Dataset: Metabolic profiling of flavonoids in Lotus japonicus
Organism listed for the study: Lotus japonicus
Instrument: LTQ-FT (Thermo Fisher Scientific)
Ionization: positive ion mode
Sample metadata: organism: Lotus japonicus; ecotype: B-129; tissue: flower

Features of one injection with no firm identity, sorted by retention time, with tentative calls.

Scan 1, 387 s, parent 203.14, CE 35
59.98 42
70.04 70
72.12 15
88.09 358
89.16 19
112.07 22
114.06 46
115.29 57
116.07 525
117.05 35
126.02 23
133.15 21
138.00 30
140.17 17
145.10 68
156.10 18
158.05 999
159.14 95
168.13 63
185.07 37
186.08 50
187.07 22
Ion formula probably C9H19N2O3+. The call may need more than this one scan.

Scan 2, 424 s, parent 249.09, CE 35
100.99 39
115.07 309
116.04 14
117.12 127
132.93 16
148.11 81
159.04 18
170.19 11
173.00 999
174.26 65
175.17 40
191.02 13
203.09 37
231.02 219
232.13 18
Ion formula probably C12H13N2O4+. The call may need more than this one scan.

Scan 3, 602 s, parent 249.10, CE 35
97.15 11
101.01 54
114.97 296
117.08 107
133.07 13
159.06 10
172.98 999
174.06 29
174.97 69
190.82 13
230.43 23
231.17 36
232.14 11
Ion formula probably C10H17O7+. The call may need more than this one scan.

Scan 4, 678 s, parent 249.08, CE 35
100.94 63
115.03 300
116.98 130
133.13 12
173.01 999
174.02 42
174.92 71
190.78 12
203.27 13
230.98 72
Ion formula probably C13H13O5+. The call may need more than this one scan.

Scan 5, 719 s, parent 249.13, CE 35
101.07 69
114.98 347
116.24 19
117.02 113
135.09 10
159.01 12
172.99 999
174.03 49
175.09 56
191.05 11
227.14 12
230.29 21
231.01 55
Ion formula probably C10H21N2O3S+. The call may need more than this one scan.

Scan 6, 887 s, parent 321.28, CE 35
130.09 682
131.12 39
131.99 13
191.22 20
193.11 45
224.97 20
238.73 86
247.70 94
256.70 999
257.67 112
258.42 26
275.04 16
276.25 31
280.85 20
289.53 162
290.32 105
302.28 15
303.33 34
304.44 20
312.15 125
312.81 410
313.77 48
Ion formula probably C21H37O2+. The call may need more than this one scan.

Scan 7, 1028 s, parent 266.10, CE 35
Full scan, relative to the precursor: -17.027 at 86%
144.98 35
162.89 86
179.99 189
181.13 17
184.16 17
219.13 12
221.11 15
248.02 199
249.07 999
Ion formula probably C13H16NO5+. The call may need more than this one scan.

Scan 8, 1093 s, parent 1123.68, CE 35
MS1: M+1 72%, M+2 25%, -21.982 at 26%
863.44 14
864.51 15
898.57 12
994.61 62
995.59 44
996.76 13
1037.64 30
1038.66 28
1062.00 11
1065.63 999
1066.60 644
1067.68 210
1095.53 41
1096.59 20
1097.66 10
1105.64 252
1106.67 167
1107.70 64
Ion formula probably C60H92N8NaO11+. The call may need more than this one scan.

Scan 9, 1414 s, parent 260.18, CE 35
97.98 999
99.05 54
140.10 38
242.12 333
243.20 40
Ion formula probably C13H26NO4+. The call may need more than this one scan.

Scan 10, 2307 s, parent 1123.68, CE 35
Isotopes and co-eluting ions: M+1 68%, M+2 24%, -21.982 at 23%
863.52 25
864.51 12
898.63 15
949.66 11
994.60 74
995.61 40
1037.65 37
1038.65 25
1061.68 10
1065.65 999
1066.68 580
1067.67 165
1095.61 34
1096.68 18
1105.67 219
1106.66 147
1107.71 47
Ion formula probably C60H92N8NaO11+. The call may need more than this one scan.
